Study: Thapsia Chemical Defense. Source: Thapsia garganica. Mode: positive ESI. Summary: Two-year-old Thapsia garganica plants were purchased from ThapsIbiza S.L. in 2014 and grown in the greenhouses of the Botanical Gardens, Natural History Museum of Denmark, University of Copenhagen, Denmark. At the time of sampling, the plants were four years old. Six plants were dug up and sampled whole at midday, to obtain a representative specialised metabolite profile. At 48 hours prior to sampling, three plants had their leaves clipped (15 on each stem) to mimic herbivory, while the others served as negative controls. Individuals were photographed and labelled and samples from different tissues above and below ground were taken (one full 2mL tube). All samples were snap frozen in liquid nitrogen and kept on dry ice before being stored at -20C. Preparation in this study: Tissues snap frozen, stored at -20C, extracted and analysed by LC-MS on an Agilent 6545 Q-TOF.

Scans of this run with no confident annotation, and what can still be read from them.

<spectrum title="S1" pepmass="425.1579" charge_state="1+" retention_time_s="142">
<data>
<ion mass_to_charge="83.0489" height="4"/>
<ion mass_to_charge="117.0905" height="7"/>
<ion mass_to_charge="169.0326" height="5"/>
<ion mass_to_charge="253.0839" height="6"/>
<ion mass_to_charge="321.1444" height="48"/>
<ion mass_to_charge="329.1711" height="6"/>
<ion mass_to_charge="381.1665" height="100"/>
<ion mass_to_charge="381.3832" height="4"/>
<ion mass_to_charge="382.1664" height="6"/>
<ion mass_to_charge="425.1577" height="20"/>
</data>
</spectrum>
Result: Ion formula probably C22H26NaO7+. This scan alone may not settle the call. Estimated probability 0.74.
Fragment ions: 117.0905: C6H13O2+ | 321.1444: C19H22NaO3+ | 381.1665: C21H26NaO5+ loss of CO2 | 425.1577: C22H26NaO7+ (precursor)

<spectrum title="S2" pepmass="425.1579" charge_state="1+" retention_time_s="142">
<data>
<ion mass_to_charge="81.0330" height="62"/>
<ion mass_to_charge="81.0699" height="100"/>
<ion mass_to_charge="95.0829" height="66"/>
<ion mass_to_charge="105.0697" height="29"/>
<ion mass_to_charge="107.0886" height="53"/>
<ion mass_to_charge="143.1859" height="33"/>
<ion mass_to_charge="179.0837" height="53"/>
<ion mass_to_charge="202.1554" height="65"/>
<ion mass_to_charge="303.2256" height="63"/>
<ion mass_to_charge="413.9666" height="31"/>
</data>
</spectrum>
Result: Ion formula probably C22H26NaO7+. This scan alone may not settle the call. Estimated probability 0.75.
Fragment ions: 81.0330: C5H5O+ | 81.0699: C6H9+ | 105.0697: C8H9+

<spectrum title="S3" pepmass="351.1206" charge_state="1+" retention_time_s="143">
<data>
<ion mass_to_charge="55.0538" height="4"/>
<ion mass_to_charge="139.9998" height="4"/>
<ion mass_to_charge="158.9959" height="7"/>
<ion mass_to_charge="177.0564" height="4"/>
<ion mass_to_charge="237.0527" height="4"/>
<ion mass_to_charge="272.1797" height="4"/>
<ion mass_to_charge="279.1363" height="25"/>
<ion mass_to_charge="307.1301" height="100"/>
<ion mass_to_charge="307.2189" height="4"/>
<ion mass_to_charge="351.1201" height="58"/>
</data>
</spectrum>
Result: C19H20NaO5+; most likely C19H20O5 as [M+Na]+. No structure assigned. Estimated probability 0.84.
Fragment ions: 55.0538: C4H7+ | 307.1301: C18H20NaO3+ loss of CO2 | 351.1201: C19H20NaO5+ (precursor)
Chance of each structure for C19H20O5 [M+Na]+: CCCCCC(=O)C1=C2C3=COC(C)=CC3=CC(=O)C2(C)OC1=O (in silico) (0.09) | CC1CC(CC2(C)c3c(c4ccccc4oc3=O)OC2C)OC1=O (0.05) | other (0.86)

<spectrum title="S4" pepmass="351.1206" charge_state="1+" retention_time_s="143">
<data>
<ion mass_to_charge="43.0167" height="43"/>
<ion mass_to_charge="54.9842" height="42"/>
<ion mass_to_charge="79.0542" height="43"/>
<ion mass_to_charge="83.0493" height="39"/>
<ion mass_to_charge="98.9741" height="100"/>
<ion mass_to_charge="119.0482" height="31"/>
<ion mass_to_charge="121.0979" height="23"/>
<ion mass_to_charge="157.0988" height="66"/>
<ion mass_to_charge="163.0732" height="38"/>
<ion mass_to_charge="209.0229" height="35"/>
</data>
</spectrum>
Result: C19H20NaO5+; most likely C19H20O5 as [M+Na]+. No structure assigned. This scan alone may not settle the call. Estimated probability 0.81.
Fragment ions: 79.0542: C6H7+ | 83.0493: C5H7O+ | 119.0482: C8H7O+ | 163.0732: C8H12NaO2+
Chance of each structure for C19H20O5 [M+Na]+: CCCCCC(=O)C1=C2C3=COC(C)=CC3=CC(=O)C2(C)OC1=O (in silico) (0.07) | CC1CC(CC2(C)c3c(c4ccccc4oc3=O)OC2C)OC1=O (0.04) | other (0.89)

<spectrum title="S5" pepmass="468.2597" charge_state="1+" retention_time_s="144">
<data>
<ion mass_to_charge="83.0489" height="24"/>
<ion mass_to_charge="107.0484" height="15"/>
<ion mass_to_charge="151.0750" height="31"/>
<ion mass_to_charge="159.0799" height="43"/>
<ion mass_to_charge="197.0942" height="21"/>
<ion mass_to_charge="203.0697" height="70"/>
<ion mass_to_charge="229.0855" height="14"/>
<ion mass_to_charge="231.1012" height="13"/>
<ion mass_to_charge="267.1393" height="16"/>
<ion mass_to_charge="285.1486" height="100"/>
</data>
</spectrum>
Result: C24H38NO8+; most likely C24H34O8 as [M+NH4]+. No structure assigned. This scan alone may not settle the call. Estimated probability 0.77.
Fragment ions: 83.0489: C5H7O+ | 107.0484: C7H7O+ | 151.0750: C9H11O2+ | 159.0799: C11H11O+ | 203.0697: C12H11O3+ | 229.0855: C14H13O3+ | 231.1012: C14H15O3+

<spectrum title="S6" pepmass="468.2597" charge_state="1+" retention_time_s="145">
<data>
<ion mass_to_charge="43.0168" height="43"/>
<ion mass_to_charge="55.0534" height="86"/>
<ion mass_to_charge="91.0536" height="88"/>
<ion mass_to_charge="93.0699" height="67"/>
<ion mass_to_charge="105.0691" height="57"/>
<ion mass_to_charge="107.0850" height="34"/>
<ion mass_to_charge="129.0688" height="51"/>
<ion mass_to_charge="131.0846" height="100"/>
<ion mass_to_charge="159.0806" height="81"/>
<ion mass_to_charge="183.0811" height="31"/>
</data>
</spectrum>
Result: C24H38NO8+; most likely C24H34O8 as [M+NH4]+. No structure assigned. Estimated probability 0.81.
Fragment ions: 43.0168: C2H3O+ | 55.0534: C4H7+ | 91.0536: C7H7+ | 93.0699: C7H9+ | 105.0691: C8H9+ | 107.0850: C8H11+ | 129.0688: C10H9+ | 131.0846: C10H11+ | 159.0806: C11H11O+ | 183.0811: C13H11O+

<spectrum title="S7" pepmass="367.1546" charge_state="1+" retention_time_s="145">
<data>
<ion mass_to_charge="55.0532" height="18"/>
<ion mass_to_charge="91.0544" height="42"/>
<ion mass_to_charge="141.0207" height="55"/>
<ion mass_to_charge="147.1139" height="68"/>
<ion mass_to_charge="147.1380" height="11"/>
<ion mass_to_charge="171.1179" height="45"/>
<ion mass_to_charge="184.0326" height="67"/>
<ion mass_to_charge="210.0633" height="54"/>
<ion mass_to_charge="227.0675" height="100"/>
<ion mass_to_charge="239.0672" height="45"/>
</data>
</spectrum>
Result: Ion formula probably C22H23O5+. This scan alone may not settle the call. Some main peaks are unassigned, so the spectrum may be mixed.

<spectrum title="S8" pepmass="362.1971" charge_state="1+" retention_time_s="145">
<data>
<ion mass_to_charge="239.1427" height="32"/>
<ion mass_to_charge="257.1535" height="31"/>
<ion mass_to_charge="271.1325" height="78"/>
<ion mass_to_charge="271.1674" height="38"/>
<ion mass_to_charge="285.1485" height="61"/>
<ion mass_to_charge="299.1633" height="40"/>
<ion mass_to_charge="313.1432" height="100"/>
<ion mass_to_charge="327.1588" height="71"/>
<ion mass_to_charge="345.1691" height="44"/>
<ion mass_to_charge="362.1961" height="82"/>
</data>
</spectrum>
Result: Likely calcium adduct ion: CaC16H34O6+. Estimated probability 0.81.

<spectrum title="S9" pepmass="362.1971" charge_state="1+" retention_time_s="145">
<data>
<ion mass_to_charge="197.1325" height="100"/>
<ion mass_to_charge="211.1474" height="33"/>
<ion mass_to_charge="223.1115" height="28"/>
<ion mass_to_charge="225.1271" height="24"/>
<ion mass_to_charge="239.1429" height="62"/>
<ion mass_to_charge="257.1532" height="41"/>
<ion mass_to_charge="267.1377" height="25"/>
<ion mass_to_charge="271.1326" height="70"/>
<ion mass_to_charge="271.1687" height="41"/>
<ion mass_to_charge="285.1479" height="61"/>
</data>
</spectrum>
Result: Likely calcium adduct ion: CaC16H34O6+. Estimated probability 0.77.

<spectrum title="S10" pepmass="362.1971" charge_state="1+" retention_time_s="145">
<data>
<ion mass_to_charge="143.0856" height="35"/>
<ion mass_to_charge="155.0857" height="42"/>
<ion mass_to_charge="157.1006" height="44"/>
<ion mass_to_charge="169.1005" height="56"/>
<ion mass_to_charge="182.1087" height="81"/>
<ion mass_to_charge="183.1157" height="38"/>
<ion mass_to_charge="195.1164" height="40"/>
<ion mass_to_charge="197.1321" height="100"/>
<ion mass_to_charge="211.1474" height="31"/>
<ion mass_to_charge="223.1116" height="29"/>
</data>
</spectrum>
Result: Likely calcium adduct ion: CaC16H34O6+. Estimated probability 0.69.

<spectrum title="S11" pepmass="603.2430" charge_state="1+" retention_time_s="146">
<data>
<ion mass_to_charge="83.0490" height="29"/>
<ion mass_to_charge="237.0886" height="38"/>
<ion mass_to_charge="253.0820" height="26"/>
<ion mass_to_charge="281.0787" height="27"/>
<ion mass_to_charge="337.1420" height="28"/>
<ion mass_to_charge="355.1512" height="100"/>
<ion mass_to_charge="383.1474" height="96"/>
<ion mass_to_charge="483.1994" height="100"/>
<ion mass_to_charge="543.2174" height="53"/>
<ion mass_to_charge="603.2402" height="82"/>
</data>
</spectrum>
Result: C29H40NaO12+; most likely C29H40O12 as [M+Na]+. No structure assigned. This scan alone may not settle the call. Estimated probability 0.87.
Fragment ions: 83.0490: C5H7O+ | 237.0886: C14H14NaO2+ | 253.0820: C14H14NaO3+ | 543.2174: C27H36NaO10+ loss of C2H4O2 | 603.2402: C29H40NaO12+ (precursor)

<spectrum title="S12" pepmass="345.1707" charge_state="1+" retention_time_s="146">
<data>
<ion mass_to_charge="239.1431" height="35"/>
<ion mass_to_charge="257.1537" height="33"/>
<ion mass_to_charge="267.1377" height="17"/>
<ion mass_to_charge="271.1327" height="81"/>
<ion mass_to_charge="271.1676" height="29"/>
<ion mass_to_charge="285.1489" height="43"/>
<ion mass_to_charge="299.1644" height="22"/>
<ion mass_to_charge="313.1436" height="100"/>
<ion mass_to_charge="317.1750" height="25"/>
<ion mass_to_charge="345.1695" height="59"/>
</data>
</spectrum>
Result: C20H25O5+; most likely C20H24O5 as [M+H]+. No structure assigned. Estimated probability 0.72.
Fragment ions: 239.1431: C17H19O+ | 257.1537: C17H21O2+ loss of C3H4O3 | 267.1377: C18H19O2+ loss of C2H6O3 | 271.1327: C17H19O3+ loss of C3H6O2 | 271.1676: C18H23O2+ loss of C2H2O3 | 285.1489: C18H21O3+ loss of C2H4O2 | 299.1644: C19H23O3+ loss of CH2O2 | 313.1436: C19H21O4+ loss of CH4O | 317.1750: C19H25O4+ loss of CO | 345.1695: C20H25O5+ (precursor)

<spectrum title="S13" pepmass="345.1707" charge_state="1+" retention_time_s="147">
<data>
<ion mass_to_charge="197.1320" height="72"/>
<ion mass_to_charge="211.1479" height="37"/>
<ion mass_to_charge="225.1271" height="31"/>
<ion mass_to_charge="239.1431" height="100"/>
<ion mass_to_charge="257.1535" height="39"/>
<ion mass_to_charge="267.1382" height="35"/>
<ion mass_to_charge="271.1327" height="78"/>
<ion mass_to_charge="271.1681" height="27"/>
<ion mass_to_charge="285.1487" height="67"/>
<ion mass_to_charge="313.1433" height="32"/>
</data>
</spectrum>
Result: C20H25O5+; most likely C20H24O5 as [M+H]+. No structure assigned. Estimated probability 0.72.
Fragment ions: 197.1320: C15H17+ | 211.1479: C16H19+ | 225.1271: C16H17O+ | 239.1431: C17H19O+ | 257.1535: C17H21O2+ loss of C3H4O3 | 267.1382: C18H19O2+ loss of C2H6O3 | 271.1327: C17H19O3+ loss of C3H6O2 | 271.1681: C18H23O2+ loss of C2H2O3 | 285.1487: C18H21O3+ loss of C2H4O2 | 313.1433: C19H21O4+ loss of CH4O

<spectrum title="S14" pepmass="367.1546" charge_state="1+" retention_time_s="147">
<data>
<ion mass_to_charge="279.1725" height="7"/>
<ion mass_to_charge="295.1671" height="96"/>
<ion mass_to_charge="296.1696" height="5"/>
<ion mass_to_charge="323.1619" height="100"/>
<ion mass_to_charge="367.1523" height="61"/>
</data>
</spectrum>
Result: Ion formula probably C20H24NaO5+. Estimated probability 0.53.
Fragment ions: 323.1619: C19H24NaO3+ loss of CO2 | 367.1523: C20H24NaO5+ (precursor)

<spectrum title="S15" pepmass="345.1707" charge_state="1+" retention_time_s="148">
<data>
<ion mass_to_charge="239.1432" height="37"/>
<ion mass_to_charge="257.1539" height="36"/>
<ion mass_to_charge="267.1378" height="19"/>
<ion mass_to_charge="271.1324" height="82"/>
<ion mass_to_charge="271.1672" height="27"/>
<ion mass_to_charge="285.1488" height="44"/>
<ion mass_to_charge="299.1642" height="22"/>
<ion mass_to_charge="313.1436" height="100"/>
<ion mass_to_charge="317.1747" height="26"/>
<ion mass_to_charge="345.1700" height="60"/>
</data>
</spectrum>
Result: C20H25O5+; most likely C20H24O5 as [M+H]+. No structure assigned. Estimated probability 0.72.
Fragment ions: 239.1432: C17H19O+ | 257.1539: C17H21O2+ loss of C3H4O3 | 267.1378: C18H19O2+ loss of C2H6O3 | 271.1324: C17H19O3+ loss of C3H6O2 | 271.1672: C18H23O2+ loss of C2H2O3 | 285.1488: C18H21O3+ loss of C2H4O2 | 299.1642: C19H23O3+ loss of CH2O2 | 313.1436: C19H21O4+ loss of CH4O | 317.1747: C19H25O4+ loss of CO | 345.1700: C20H25O5+ (precursor)

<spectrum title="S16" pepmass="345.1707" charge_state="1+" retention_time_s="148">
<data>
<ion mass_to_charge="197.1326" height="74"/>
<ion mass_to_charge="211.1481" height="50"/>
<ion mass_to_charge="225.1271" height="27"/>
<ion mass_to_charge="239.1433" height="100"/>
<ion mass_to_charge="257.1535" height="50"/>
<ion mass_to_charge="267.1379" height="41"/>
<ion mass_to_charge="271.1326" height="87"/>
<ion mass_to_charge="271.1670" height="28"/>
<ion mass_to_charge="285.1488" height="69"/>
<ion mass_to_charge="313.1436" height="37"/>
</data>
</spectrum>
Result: C20H25O5+; most likely C20H24O5 as [M+H]+. No structure assigned. Estimated probability 0.72.
Fragment ions: 197.1326: C15H17+ | 211.1481: C16H19+ | 225.1271: C16H17O+ | 239.1433: C17H19O+ | 257.1535: C17H21O2+ loss of C3H4O3 | 267.1379: C18H19O2+ loss of C2H6O3 | 271.1326: C17H19O3+ loss of C3H6O2 | 285.1488: C18H21O3+ loss of C2H4O2 | 313.1436: C19H21O4+ loss of CH4O

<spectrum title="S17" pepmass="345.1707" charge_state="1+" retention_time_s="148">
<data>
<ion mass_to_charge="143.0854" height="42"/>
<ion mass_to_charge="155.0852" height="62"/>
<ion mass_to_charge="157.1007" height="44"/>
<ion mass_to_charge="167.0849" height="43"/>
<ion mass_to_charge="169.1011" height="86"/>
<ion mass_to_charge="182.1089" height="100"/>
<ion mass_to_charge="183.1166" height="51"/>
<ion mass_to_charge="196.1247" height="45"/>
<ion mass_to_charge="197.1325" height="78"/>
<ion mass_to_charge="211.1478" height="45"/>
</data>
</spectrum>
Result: Likely calcium adduct ion: CaC17H27N3O2+. Estimated probability 0.65.

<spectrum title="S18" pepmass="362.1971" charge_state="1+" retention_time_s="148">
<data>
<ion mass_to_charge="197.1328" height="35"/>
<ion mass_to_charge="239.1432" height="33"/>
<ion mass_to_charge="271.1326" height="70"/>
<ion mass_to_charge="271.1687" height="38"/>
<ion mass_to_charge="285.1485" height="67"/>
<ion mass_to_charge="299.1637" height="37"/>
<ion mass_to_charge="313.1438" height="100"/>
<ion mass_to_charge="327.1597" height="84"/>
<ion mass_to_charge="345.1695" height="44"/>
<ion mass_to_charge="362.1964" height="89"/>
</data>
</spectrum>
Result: Likely calcium adduct ion: CaC16H34O6+. Estimated probability 0.81.

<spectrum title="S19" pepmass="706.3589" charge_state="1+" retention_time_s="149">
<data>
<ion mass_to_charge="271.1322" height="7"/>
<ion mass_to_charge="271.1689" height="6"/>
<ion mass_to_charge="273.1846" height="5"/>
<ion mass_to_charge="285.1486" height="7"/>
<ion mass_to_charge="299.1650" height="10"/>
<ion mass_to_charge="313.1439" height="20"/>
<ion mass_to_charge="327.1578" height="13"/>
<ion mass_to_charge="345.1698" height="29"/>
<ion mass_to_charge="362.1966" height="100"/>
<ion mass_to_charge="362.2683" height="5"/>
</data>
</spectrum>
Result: C40H52NO10+; most likely C20H24O5 as [2M+NH4]+. No structure assigned. Another ion of the same compound would help confirm this. Estimated probability 0.71.
Fragment ions: 271.1322: C17H19O3+ | 271.1689: C18H23O2+ | 273.1846: C18H25O2+ | 285.1486: C18H21O3+ | 299.1650: C19H23O3+ | 313.1439: C19H21O4+ | 327.1578: C20H23O4+ | 345.1698: C20H25O5+ | 362.1966: C20H28NO5+ | 362.2683: C22H36NO3+

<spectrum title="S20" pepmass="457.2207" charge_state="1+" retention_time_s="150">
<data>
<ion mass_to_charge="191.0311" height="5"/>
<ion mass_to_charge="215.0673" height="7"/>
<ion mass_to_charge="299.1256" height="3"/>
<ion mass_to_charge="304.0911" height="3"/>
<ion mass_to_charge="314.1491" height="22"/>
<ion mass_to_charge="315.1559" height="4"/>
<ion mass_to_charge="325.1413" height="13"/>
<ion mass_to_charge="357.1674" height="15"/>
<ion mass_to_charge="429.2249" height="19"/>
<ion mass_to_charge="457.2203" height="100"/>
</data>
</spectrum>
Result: Ion formula probably C26H33O7+. Possibly formed in the source. Estimated probability 0.51.
Fragment ions: 299.1256: C18H19O4+ | 314.1491: C19H22O4+• | 325.1413: C20H21O4+ | 357.1674: C21H25O5+ | 429.2249: C25H33O6+ loss of CO | 457.2203: C26H33O7+ (precursor)

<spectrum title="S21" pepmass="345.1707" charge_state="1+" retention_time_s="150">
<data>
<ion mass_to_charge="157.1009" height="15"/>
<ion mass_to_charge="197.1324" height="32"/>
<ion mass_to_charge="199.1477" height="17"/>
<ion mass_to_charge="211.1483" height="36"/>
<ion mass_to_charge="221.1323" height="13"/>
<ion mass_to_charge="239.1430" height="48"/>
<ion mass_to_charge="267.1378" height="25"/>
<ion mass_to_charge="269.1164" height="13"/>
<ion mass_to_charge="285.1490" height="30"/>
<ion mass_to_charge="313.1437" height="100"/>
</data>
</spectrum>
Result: C20H25O5+; most likely C20H24O5 as [M+H]+. No structure assigned. Estimated probability 0.71.
Fragment ions: 157.1009: C12H13+ | 197.1324: C15H17+ | 199.1477: C15H19+ | 211.1483: C16H19+ | 221.1323: C17H17+ | 239.1430: C17H19O+ | 267.1378: C18H19O2+ loss of C2H6O3 | 269.1164: C17H17O3+ loss of C3H8O2 | 285.1490: C18H21O3+ loss of C2H4O2 | 313.1437: C19H21O4+ loss of CH4O

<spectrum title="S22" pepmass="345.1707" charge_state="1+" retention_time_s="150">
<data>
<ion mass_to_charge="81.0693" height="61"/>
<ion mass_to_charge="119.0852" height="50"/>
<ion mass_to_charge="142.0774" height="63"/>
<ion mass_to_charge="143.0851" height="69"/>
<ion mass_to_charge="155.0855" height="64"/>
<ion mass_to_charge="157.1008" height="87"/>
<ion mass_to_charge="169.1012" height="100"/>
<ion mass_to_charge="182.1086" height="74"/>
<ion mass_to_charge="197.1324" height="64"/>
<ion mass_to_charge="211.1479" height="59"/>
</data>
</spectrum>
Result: Likely calcium adduct ion: CaC17H27N3O2+. Estimated probability 0.65.

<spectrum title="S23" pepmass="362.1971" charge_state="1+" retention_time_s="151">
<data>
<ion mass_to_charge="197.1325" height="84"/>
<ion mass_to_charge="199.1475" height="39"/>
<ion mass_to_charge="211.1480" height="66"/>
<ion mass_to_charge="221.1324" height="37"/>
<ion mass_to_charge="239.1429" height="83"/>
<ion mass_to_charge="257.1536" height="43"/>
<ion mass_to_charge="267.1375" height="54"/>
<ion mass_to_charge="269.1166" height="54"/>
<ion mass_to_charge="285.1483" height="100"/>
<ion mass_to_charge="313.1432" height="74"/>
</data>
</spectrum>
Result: Likely calcium adduct ion: CaC16H34O6+. Estimated probability 0.77.

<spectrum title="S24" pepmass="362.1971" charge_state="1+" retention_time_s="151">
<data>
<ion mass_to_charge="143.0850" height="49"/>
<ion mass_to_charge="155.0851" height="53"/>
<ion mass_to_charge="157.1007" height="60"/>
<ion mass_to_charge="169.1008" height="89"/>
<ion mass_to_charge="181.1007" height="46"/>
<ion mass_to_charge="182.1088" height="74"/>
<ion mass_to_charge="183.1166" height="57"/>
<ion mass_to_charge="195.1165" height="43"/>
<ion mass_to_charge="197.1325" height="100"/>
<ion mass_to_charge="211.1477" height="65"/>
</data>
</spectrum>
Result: Likely calcium adduct ion: CaC16H34O6+. Estimated probability 0.69.

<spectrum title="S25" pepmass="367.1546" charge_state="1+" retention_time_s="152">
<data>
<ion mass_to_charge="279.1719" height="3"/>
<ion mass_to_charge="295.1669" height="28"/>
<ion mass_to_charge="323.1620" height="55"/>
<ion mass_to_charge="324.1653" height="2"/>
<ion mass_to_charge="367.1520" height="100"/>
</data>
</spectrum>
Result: Ion formula probably C20H24NaO5+. Estimated probability 0.53.
Fragment ions: 279.1719: C18H24NaO+ loss of C2O4 | 295.1669: C18H24NaO2+ loss of C2O3 | 323.1620: C19H24NaO3+ loss of CO2 | 367.1520: C20H24NaO5+ (precursor)

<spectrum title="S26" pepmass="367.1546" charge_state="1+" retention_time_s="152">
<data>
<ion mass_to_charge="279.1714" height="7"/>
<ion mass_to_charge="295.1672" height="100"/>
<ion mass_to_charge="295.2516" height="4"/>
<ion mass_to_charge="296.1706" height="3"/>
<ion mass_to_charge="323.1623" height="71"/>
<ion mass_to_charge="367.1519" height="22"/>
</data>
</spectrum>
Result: Ion formula probably C20H24NaO5+. Estimated probability 0.53.
Fragment ions: 279.1714: C18H24NaO+ loss of C2O4 | 323.1623: C19H24NaO3+ loss of CO2 | 367.1519: C20H24NaO5+ (precursor)

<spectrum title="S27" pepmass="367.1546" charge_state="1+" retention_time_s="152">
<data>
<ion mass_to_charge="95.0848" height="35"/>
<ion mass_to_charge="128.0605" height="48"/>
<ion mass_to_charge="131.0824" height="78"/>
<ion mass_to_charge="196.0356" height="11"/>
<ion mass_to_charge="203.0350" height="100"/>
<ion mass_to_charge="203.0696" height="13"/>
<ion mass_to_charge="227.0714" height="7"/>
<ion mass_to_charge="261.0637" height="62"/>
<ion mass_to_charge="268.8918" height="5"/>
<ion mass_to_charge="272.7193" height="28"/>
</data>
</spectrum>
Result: Ion formula probably C22H23O5+. This scan alone may not settle the call. Some main peaks are unassigned, so the spectrum may be mixed.

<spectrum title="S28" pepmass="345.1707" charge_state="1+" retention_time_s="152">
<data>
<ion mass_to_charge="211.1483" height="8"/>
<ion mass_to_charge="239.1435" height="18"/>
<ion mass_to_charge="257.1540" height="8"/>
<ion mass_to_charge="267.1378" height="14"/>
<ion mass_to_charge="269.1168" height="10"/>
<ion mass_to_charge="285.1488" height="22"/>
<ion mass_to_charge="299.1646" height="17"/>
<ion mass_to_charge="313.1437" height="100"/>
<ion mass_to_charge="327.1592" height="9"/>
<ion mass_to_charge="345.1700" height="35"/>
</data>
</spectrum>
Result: C20H25O5+; most likely C20H24O5 as [M+H]+. No structure assigned. Estimated probability 0.73.
Fragment ions: 211.1483: C16H19+ | 239.1435: C17H19O+ | 257.1540: C17H21O2+ loss of C3H4O3 | 267.1378: C18H19O2+ loss of C2H6O3 | 269.1168: C17H17O3+ loss of C3H8O2 | 285.1488: C18H21O3+ loss of C2H4O2 | 299.1646: C19H23O3+ loss of CH2O2 | 313.1437: C19H21O4+ loss of CH4O | 327.1592: C20H23O4+ loss of H2O | 345.1700: C20H25O5+ (precursor)

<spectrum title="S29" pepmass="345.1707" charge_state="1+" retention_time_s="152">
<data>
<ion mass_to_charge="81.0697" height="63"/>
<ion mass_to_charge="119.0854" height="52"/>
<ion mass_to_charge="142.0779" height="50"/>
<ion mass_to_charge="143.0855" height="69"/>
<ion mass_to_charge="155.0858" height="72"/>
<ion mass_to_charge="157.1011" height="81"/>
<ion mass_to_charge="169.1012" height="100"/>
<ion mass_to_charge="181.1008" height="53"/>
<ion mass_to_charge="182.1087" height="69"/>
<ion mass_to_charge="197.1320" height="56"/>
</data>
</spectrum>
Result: Likely calcium adduct ion: CaC17H27N3O2+. Estimated probability 0.65.

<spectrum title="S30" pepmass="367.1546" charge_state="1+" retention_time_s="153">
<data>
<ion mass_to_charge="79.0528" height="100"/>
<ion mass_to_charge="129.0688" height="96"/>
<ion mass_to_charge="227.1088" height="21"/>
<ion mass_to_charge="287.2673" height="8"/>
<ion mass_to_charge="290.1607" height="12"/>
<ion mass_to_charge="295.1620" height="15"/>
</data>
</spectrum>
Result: Ion formula probably C22H23O5+. This scan alone may not settle the call.
